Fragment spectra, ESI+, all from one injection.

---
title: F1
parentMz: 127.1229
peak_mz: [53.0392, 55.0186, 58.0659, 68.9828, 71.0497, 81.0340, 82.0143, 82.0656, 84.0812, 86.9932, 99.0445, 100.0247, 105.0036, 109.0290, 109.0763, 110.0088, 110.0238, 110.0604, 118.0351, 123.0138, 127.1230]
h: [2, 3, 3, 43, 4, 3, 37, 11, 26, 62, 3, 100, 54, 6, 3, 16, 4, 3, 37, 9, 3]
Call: Ion formula probably C7H15N2+. This spectrum alone may not be enough to confirm it. Some main peaks are unassigned, so the spectrum may be mixed. The spectrum may be mixed. RT 76 s. Energy setting: 30.

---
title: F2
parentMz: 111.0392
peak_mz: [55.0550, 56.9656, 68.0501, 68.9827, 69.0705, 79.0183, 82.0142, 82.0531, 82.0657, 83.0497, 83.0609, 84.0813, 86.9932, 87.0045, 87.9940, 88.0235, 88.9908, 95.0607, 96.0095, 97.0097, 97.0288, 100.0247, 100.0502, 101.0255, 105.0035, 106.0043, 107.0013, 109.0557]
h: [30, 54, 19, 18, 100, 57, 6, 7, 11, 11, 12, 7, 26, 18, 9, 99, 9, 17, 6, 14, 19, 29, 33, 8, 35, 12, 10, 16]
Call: No confident match or formula. The spectrum may be mixed. RT 74 s. Energy setting: 30.

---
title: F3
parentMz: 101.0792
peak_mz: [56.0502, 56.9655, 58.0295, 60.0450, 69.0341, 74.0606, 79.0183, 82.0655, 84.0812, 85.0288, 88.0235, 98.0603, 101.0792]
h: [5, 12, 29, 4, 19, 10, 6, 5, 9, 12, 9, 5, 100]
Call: No annotation. The spectrum may be mixed. RT 76 s. Energy setting: 30.

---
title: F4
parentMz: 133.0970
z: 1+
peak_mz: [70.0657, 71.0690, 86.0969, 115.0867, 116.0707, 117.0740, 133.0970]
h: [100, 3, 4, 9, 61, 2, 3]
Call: Mass differences fit NH3 to 116.0707. [M+H]+ of C5H12N2O2, probably Ornithine, NCCCC(N)C(=O)O. Likely class: Carboxylic acids and derivatives. RT 76 s. Energy setting: 30.
Candidates for C5H12N2O2 [M+H]+, with the chance of each: 83% Ornithine, NCCCC(N)C(=O)O; 17% none of these

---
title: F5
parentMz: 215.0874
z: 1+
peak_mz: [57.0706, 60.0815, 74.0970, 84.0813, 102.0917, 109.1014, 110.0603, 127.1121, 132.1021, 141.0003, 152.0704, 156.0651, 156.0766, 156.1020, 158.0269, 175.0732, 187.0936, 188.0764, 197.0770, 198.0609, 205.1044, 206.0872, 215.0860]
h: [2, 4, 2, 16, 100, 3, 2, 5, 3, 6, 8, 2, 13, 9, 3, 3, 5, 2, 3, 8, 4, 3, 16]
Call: Tentative formulas, best first: C5H15N2O7+ 0.27. The spectrum may be mixed. RT 78 s. Energy setting: 30.

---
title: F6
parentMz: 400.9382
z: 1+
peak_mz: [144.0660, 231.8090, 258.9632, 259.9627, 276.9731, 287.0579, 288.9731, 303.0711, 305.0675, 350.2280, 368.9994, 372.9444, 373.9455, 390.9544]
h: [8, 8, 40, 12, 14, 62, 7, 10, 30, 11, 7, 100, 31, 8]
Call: Reads as inorganic or metal-containing ion. A better scan would help confirm this. RT 75 s. Energy setting: 30.

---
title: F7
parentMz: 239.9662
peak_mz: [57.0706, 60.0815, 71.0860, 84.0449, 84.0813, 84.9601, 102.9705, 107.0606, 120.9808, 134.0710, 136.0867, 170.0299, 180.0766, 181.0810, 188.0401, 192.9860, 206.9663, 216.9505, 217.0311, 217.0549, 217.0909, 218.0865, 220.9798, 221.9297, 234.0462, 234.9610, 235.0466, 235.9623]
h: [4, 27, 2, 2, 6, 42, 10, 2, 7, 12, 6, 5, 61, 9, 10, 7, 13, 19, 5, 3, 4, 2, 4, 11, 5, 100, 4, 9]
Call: Reads as inorganic or metal-containing ion. A better scan would help confirm this. RT 74 s. Energy setting: 30.

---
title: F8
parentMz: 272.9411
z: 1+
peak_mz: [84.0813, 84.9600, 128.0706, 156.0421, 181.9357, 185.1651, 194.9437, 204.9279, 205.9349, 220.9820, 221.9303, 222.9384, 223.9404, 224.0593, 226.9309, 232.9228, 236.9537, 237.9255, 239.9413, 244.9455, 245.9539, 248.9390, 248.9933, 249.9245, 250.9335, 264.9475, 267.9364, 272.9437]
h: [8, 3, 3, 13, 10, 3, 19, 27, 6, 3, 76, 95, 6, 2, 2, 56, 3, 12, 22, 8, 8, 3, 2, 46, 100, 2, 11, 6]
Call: Reads as inorganic or metal-containing ion. RT 75 s. Energy setting: 30.

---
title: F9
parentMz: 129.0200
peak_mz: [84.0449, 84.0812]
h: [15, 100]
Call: Not annotated. The spectrum may be mixed. RT 77 s. Energy setting: 30.

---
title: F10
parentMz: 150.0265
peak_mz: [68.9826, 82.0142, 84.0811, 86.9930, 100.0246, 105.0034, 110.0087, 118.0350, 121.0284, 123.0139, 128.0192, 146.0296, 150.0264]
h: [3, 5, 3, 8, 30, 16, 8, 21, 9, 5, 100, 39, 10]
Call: Ion formula probably C8H5O3+. What was isolated is the M+1 isotope of that ion. RT 75 s. Energy setting: 30.

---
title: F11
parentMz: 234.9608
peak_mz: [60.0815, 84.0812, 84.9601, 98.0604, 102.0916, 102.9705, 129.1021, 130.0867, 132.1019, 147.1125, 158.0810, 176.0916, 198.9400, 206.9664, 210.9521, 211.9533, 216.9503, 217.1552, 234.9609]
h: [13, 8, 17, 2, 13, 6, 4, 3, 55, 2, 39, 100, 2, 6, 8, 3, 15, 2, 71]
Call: Reads as inorganic or metal-containing ion. A better scan would help confirm this. The spectrum may be mixed. RT 75 s. Energy setting: 30.

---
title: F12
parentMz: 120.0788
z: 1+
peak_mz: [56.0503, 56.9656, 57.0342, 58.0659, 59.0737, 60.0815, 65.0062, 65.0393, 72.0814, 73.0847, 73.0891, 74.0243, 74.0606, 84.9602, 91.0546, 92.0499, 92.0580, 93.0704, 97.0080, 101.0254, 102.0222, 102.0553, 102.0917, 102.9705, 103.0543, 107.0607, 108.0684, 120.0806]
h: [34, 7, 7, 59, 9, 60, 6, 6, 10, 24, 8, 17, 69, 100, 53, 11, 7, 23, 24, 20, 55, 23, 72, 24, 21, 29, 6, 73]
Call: Small ions: 74.0606 C3H8NO+, 74.0243 C2H4NO2+, 72.0814 C4H10N+. The spectrum may be mixed. RT 77 s. Energy setting: 30.

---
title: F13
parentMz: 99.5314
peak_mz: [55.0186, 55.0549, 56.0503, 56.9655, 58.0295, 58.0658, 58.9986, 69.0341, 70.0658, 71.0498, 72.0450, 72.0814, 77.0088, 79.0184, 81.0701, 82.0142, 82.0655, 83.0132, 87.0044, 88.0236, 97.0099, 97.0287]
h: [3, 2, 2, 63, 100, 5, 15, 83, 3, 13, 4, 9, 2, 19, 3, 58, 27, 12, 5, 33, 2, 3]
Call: No annotation. The spectrum may be mixed. RT 75 s. Energy setting: 30.

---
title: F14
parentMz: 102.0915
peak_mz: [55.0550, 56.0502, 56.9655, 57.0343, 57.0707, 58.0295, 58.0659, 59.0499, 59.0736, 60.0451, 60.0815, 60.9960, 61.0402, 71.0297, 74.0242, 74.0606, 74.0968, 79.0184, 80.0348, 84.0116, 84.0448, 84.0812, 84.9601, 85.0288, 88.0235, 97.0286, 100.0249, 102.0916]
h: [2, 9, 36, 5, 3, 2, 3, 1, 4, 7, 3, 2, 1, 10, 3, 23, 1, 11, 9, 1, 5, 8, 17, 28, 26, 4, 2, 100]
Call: Mass differences fit C2H4 to 74.0606. Ion formula C5H12NO+; adduct and structure open. The spectrum may be mixed. RT 75 s. Energy setting: 30.

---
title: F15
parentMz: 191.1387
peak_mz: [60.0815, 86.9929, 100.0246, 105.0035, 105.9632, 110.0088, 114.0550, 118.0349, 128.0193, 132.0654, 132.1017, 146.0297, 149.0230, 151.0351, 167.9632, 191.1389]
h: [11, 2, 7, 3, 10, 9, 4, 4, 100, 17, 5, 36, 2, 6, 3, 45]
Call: Mass differences fit C3H9N to 132.0654. Ion formula probably C8H19N2O3+. Some main peaks are unassigned, so the spectrum may be mixed. RT 74 s. Energy setting: 30.

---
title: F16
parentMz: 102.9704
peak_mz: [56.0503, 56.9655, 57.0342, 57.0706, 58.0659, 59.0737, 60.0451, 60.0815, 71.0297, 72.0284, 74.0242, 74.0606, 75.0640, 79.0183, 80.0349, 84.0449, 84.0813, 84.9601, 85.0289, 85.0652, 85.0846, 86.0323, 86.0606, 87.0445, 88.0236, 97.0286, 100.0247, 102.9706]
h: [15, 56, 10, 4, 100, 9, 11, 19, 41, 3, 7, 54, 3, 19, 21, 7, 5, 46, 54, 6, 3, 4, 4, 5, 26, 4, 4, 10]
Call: Mass differences fit H2O to 84.9601, CH2O2 to 56.9655. The spectrum may be mixed. RT 76 s. Energy setting: 30.

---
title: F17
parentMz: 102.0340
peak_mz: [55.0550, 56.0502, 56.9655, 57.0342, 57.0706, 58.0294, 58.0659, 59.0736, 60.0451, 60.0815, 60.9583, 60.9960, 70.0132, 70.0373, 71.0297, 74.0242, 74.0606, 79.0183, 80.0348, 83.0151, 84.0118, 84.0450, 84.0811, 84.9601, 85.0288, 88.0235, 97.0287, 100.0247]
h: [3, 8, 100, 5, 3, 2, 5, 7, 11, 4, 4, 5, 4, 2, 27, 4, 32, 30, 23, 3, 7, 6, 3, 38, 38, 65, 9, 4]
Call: No annotation. The spectrum may be mixed. RT 74 s. Energy setting: 30.

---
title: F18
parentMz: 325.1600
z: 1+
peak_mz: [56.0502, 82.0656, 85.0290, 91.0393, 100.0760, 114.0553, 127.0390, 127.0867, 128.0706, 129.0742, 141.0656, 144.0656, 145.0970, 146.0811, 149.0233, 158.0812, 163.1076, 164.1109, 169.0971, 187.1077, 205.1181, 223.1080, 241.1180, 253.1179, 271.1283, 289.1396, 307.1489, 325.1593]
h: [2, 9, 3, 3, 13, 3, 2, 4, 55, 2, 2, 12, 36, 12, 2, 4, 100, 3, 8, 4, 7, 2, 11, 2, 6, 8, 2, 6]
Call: Mass differences fit C6H10O5 to 163.1076, C6H12O6 to 145.0970. Likely 5-(beta-galactosyloxy)-lysine, NCC(CCC(N)C(=O)O)OC1OC(CO)C(O)C(O)C1O or a close isomer (C12H24N2O8, [M+H]+). RT 78 s. Energy setting: 30.
Candidates for C12H24N2O8 [M+H]+, with the chance of each: 72% 5-(beta-galactosyloxy)-lysine, NCC(CCC(N)C(=O)O)OC1OC(CO)C(O)C(O)C1O; 4% Galactosylhydroxylysine, NCCCCC(C(=O)O)N(O)C1OC(CO)C(O)C(O)C1O; 24% none of these

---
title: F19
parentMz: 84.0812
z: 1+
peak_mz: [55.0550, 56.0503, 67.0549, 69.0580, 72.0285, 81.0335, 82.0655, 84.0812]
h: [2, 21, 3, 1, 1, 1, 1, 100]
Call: Mass differences fit NH3 to 67.0549, C2H4 to 56.0503. RT 78 s. Energy setting: 30.

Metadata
Organism or sample type: Mus musculus
Acquired on: Thermo Q Exactive Orbitrap
Run details: treatment: unilateral ischemia-reperfusion (UIR); time: day 21 after surgery; method: positive mode; material: kidney; strain: C57BL/6; surgery: UIR
Title: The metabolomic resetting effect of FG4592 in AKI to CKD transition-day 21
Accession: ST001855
